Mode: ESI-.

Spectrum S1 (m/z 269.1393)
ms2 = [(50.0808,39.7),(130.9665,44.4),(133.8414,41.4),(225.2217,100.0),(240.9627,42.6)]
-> Tentative composition C14H21O5-. A better scan would help confirm this. The spectrum may be mixed. tR 175 s. CE 30.

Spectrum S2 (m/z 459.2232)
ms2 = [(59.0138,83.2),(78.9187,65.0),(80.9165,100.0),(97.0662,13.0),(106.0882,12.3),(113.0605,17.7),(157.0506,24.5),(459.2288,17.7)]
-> Tentative composition C22H35O10-. Another ion of the same compound would help confirm this. Much of the strong signal is not assigned to this ion. The spectrum may be mixed. tR 176 s. CE 30.

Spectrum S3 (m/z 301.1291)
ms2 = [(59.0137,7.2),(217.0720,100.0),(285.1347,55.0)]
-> Tentative composition C14H21O7-. A better scan would help confirm this. Estimated probability 0.73. The spectrum may be mixed. tR 176 s. CE 30.
Assigned peaks: m/z 59.0137 C2H3O2-; m/z 217.0720 C9H13O6-

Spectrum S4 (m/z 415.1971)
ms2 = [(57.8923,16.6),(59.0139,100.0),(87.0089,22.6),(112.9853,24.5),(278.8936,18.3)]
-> Tentative composition C20H31O9-. A better scan would help confirm this. Estimated probability 0.85. The spectrum may be mixed. tR 176 s. CE 30.
Assigned peaks: m/z 59.0139 C2H3O2-; m/z 87.0089 C3H3O3-

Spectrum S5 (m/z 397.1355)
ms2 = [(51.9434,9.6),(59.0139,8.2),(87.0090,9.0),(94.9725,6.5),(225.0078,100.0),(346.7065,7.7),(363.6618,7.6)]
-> Candidate ion formulas, none certain: C19H26ClN2O3S- 0.13. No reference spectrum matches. The spectrum may be mixed. tR 177 s. CE 30.

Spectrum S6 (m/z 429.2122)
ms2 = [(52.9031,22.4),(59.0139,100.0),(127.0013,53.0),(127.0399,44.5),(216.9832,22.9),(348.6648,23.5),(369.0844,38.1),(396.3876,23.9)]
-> Tentative composition C21H33O9-. A better scan would help confirm this. Much of the strong signal is not assigned to this ion. The spectrum may be mixed. tR 178 s. CE 30.

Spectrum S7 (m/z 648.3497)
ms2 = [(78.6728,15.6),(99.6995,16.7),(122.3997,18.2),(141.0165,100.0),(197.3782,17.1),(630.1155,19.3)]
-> Tentative composition C29H56NNaO11P-. Another ion of the same compound would help confirm this. Estimated probability 0.56. tR 176 s. CE 30.
Assigned peaks: m/z 141.0165 C4H6NaO4-

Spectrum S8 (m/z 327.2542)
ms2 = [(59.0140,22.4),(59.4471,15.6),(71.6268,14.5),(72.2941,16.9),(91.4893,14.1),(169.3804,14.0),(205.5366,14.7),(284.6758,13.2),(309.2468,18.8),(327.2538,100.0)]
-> Ion formula C19H35O4-; adduct and structure open. The spectrum may be mixed. tR 176 s. CE 30.

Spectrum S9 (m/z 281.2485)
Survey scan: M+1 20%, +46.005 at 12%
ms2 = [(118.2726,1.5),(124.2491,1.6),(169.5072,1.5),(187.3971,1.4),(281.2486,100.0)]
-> Ion formula C18H33O2-; adduct and structure open. A better scan would help confirm this. tR 177 s. CE 30.

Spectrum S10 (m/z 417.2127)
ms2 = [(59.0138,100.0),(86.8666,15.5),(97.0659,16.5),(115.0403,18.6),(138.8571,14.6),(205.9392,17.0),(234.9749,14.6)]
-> Ion formula C20H33O9-; adduct and structure open. A better scan would help confirm this. Estimated probability 0.95. The spectrum may be mixed. tR 179 s. CE 30.
Assigned peaks: m/z 59.0138 C2H3O2-; m/z 97.0659 C6H9O-; m/z 115.0403 C5H7O3-

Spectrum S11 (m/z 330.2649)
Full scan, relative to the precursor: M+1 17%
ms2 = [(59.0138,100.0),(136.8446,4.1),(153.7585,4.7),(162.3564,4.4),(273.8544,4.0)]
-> Ion formula C18H36NO4-; adduct and structure open. Estimated probability 0.91. tR 178 s. CE 30.
Assigned peaks: m/z 59.0138 C2H3O2-

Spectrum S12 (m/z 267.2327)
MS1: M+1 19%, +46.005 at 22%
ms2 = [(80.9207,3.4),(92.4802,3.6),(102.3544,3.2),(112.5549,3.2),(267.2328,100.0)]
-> Tentative composition C17H31O2-. A better scan would help confirm this. tR 177 s. CE 30.

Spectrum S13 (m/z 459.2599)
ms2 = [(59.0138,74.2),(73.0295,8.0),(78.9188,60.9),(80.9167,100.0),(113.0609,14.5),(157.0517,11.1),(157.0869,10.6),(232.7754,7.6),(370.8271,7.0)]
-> Tentative composition C23H39O9-. Another ion of the same compound would help confirm this. Much of the strong signal is not assigned to this ion. The spectrum may be mixed. tR 178 s. CE 30.

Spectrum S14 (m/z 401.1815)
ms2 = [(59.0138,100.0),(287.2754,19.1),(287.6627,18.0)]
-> Tentative composition C19H29O9-. A better scan would help confirm this. Estimated probability 0.83. The spectrum may be mixed. tR 175 s. CE 30.
Assigned peaks: m/z 59.0138 C2H3O2-

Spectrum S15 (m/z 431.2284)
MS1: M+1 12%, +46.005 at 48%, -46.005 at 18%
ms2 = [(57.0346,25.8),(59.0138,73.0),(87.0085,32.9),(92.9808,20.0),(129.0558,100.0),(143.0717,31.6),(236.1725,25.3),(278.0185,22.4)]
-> Tentative composition C21H35O9-. A better scan would help confirm this. Estimated probability 0.89. tR 177 s. CE 30.
Assigned peaks: m/z 57.0346 C3H5O-; m/z 59.0138 C2H3O2-; m/z 87.0085 C3H3O3-; m/z 129.0558 C6H9O3-; m/z 143.0717 C7H11O3-

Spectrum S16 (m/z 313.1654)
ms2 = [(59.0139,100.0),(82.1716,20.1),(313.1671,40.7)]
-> Ion formula C16H25O6-; adduct and structure open. A better scan would help confirm this. Estimated probability 0.92. The spectrum may be mixed. tR 175 s. CE 30.
Assigned peaks: m/z 59.0139 C2H3O2-; m/z 313.1671 C16H25O6- precursor

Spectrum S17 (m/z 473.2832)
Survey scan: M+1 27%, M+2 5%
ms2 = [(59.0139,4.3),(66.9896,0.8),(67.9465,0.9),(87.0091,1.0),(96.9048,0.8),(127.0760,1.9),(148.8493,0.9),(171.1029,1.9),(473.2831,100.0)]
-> Candidate ion formulas, none certain: C27H41N2O3S- 0.30. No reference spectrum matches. tR 178 s. CE 30.

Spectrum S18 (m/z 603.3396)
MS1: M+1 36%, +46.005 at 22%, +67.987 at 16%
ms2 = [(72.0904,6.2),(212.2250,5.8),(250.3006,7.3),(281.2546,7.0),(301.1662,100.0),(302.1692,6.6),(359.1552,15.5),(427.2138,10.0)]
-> Tentative composition C30H51O12-. A better scan would help confirm this. Estimated probability 0.73. tR 178 s. CE 30.
Assigned peaks: m/z 301.1662 C15H25O6-; m/z 359.1552 C13H27O11-

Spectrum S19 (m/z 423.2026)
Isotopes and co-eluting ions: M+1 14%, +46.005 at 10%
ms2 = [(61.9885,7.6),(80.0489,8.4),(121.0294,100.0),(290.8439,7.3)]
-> Tentative composition C22H31O8-. A better scan would help confirm this. Estimated probability 0.89. tR 179 s. CE 30.
Assigned peaks: m/z 121.0294 C7H5O2-

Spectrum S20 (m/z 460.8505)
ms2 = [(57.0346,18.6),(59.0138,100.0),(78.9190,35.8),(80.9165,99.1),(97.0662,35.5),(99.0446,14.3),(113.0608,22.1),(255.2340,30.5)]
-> No formula scored well. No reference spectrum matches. The spectrum may be mixed. tR 178 s. CE 30.

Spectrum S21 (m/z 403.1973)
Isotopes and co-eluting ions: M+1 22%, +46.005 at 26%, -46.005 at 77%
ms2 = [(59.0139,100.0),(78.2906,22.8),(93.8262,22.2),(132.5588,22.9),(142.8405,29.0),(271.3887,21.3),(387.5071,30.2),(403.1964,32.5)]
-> Ion formula C19H31O9-; adduct and structure open. A better scan would help confirm this. Much of the strong signal is not assigned to this ion. tR 176 s. CE 30.

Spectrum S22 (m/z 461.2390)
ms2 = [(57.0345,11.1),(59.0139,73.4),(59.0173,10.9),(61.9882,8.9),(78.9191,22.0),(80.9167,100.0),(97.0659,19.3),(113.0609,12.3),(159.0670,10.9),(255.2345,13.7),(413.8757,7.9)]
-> Ion formula C22H37O10-; adduct and structure open. A better scan would help confirm this. The spectrum may be mixed. tR 179 s. CE 30.

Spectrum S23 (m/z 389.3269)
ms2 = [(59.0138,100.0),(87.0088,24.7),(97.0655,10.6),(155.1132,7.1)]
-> Ion formula C22H45O5-; adduct and structure open. A better scan would help confirm this. Estimated probability 0.93. The spectrum may be mixed. tR 178 s. CE 30.
Assigned peaks: m/z 59.0138 C2H3O2-; m/z 87.0088 C3H3O3-; m/z 97.0655 C6H9O-

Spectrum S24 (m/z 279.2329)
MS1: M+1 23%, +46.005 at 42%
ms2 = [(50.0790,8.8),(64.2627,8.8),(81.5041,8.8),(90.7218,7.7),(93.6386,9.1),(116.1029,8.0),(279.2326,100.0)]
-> Tentative composition C18H31O2-. May be an in-source fragment. tR 175 s. CE 30.

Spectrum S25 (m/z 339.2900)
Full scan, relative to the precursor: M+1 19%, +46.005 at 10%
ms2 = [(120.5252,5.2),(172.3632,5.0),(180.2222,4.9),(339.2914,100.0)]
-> Tentative composition C21H39O3-. A better scan would help confirm this. tR 179 s. CE 30.

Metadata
Species: Caenorhabditis elegans
MS platform: Thermo Orbitrap ID-X Tribrid
Study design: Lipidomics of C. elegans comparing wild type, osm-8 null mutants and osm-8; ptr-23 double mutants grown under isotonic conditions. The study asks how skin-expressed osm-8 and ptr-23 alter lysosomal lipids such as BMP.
Time: day 1 adult
Method: negative mode lipidomics, C18
Genotype: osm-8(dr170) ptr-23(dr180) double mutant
Medium: NGM plates with OP50, 51 mM NaCl
Material: whole worms (day 1 adults)
Dataset: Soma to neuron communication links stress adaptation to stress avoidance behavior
